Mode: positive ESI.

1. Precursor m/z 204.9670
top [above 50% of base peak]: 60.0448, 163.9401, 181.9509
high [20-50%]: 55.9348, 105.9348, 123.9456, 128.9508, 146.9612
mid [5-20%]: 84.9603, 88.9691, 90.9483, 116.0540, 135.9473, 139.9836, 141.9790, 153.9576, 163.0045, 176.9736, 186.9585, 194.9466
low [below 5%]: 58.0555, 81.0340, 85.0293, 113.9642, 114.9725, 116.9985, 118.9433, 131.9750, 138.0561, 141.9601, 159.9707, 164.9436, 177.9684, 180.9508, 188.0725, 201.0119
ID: Likely inorganic or metal-containing ion. (p = 0.80). Elutes at 0.1 min.

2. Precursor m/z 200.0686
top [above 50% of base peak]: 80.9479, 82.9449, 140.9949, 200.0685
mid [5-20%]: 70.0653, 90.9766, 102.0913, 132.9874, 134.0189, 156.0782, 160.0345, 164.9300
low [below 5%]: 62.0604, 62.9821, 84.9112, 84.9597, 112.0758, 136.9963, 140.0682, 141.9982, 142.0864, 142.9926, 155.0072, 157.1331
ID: The ion is C7H15KNO3+. This ion alone may not settle the call. Elutes at 0.3 min.

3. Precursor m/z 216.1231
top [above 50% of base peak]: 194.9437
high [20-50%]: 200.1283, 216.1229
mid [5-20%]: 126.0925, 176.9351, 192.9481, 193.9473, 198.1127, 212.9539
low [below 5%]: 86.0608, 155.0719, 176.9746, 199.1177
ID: Best ion formula, uncertain: C10H18NO4+. A better scan would help confirm this. Much of the strong signal is not assigned to this ion. Elutes at 0.1 min.

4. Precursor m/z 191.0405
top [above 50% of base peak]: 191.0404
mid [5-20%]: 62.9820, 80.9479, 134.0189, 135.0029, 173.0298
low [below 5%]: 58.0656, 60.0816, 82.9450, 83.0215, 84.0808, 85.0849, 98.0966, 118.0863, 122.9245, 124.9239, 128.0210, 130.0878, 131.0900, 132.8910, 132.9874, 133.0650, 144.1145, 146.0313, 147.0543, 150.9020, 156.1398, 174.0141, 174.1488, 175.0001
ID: Mass differences fit NH3 to 174.0141, H2O to 173.0298. Formula: undetermined. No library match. Elutes at 0.3 min.

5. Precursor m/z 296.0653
top [above 50% of base peak]: 104.1069 [C5H14NO+ (loss of C3H6KO5P)]
high [20-50%]: 112.8957, 184.0945, 236.9922 [C5H11KO6P+ (loss of C3H9N)], 296.0651 [C8H20KNO6P+ (precursor)]
mid [5-20%]: 86.0964 [C5H12N+], 96.9217, 98.9189, 105.1102, 125.0210, 160.0344, 162.0499, 166.0839, 180.9045
low [below 5%]: 80.9479, 120.0032
ID: Best ion formula, uncertain: C8H20KNO6P+. This ion alone may not settle the call. (p = 0.71). Elutes at 0.3 min.

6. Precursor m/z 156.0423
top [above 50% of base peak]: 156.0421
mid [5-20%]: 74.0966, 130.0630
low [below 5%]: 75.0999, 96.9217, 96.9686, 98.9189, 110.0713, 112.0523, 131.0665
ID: Mass differences fit CO2 to 112.0523. Formula: undetermined. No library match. Elutes at 0.2 min.

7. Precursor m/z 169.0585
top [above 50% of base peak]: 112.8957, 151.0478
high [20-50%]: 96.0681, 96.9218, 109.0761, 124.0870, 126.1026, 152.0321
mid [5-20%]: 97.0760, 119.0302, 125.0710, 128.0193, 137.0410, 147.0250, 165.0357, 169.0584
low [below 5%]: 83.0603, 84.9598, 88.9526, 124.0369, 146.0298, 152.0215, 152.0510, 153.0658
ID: The ion is C5H10N2NaO3+. Much of the strong signal is not assigned to this ion. Elutes at 0.2 min.

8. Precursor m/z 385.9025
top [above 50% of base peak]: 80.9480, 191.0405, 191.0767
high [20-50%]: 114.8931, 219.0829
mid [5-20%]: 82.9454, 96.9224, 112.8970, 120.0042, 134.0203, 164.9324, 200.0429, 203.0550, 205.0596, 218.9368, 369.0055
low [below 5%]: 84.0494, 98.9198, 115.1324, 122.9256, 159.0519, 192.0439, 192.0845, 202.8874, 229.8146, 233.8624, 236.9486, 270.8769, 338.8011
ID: Likely inorganic or metal-containing ion. A better scan would help confirm this. (p = 0.68). Elutes at 0.2 min.

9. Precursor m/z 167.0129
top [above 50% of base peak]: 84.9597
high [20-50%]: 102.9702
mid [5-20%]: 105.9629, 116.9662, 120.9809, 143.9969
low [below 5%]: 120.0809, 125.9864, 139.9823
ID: Likely inorganic or metal-containing ion. (p = 0.80). Elutes at 0.1 min.

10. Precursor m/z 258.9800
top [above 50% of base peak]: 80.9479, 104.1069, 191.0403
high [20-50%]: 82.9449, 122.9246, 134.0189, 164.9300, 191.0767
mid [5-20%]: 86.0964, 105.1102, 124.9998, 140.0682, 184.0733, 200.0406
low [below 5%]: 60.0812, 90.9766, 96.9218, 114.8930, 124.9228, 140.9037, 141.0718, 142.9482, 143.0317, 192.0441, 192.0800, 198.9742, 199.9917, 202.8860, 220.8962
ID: Formula: undetermined. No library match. Elutes at 0.2 min.

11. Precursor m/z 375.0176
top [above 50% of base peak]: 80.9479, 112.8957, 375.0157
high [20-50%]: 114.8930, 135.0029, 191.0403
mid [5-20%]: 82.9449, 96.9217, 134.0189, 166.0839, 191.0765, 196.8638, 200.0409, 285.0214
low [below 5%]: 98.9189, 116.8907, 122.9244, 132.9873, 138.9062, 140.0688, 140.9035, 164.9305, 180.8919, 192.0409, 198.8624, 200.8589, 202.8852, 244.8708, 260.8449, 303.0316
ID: Likely inorganic or metal-containing ion. (p = 0.80). Elutes at 0.3 min.

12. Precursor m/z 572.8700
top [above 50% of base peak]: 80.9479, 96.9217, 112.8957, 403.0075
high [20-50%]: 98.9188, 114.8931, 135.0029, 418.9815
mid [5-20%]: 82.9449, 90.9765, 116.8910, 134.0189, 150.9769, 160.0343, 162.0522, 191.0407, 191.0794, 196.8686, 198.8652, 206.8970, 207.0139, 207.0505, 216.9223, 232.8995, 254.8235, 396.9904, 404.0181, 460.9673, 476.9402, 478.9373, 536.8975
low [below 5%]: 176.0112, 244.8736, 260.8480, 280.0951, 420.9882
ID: Likely inorganic or metal-containing ion. (p = 0.80). Elutes at 0.3 min.

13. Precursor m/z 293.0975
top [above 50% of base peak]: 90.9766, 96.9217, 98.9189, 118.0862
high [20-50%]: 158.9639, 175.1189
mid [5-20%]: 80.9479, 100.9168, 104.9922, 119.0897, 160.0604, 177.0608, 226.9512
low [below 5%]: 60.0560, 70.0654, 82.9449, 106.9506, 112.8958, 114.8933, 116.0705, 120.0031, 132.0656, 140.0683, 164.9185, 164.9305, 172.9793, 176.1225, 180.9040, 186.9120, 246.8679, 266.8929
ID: Best ion formula, uncertain: C10H17N2O8+. Much of the strong signal is not assigned to this ion. Elutes at 0.2 min.

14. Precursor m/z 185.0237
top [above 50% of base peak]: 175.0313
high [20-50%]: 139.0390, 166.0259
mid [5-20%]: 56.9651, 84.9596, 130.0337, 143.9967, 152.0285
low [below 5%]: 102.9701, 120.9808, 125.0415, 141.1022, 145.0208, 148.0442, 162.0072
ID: Likely calcium adduct ion: CaC5H9N2O3+. A better scan would help confirm this. (p = 0.91). Elutes at 0.2 min.

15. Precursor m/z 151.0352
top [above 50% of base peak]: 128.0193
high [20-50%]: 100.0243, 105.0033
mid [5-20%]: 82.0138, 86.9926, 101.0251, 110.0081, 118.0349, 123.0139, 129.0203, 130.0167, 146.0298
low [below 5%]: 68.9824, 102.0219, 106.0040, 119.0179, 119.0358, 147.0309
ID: Likely magnesium adduct ion: MgC5H7N2O2+. (p = 0.79). Elutes at 0.2 min.

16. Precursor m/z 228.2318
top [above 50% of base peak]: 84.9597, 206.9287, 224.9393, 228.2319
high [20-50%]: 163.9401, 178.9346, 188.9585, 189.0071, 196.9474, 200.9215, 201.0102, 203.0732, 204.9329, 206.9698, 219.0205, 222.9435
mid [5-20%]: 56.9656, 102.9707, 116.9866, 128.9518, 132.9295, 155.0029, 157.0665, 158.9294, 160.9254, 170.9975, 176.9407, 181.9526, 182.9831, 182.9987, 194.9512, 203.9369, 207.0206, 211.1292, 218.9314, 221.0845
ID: Best ion formula, uncertain: C14H30NO+. A better scan would help confirm this. Much of the strong signal is not assigned to this ion. Elutes at 0.2 min.

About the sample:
Organism: Homo sapiens
Acquired on: Q Exactive
Preparation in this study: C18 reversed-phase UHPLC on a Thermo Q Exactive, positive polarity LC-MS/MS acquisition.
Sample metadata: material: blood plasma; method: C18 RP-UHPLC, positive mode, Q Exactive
Project: ONR HumanStudy
Tags: Sleep
